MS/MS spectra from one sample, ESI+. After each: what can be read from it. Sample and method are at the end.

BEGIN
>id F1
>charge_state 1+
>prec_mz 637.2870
(82.8900,6)
(144.1293,7)
(176.8435,6)
(206.0819,7) "C11H12NO3+"
(235.1077,49) "C12H15N2O3+"
(255.3126,7)
(305.1124,89) "C15H17N2O5+"
(380.1592,13) "C21H22N3O4+"
(398.1702,100) "C21H24N3O5+"
(422.1725,9) "C23H24N3O5+"
(450.1649,13) "C24H24N3O6+"
(468.1753,70) "C24H26N3O7+"
(539.2612,7)
(552.0516,8)
(554.4929,8)
(589.2646,13) "C32H37N4O7+ (loss of CH4O2)"
(597.4006,8)
(637.2851,7) "precursor"
END
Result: C33H41N4O9+; most likely C33H40N4O9 as [M+H]+. No structure assigned. Class: Tetrapyrroles and derivatives. A better scan would help confirm this. Eluted at 5.3 min.

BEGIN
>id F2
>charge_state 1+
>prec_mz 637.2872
(75.8843,5)
(232.8674,6)
(235.1081,41) "C12H15N2O3+"
(305.1129,70) "C15H17N2O5+"
(315.0854,56)
(370.8325,7)
(380.1582,14)
(398.1702,91) "C21H24N3O5+"
(422.1706,10) "C23H24N3O5+"
(450.1653,18) "C24H24N3O6+"
(468.1757,100) "C24H26N3O7+"
(547.9255,7)
(589.2649,12) "C32H37N4O7+ (loss of CH4O2)"
END
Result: C33H41N4O9+; most likely C33H40N4O9 as [M+H]+. No structure assigned. A better scan would help confirm this. Eluted at 5.3 min.

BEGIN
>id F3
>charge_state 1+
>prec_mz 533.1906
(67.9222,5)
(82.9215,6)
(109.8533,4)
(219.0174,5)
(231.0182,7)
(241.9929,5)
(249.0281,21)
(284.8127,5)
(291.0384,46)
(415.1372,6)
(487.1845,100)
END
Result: Mass differences fit CH2O2 to 487.1845. Formula candidates: C29H29N2O8+, score 0.37. Eluted at 5.3 min.

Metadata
Source: Ginkgo biloba
MS platform: Orbitrap Fusion
Sample: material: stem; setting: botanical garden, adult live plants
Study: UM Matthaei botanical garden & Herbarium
Tags: Plant peptides
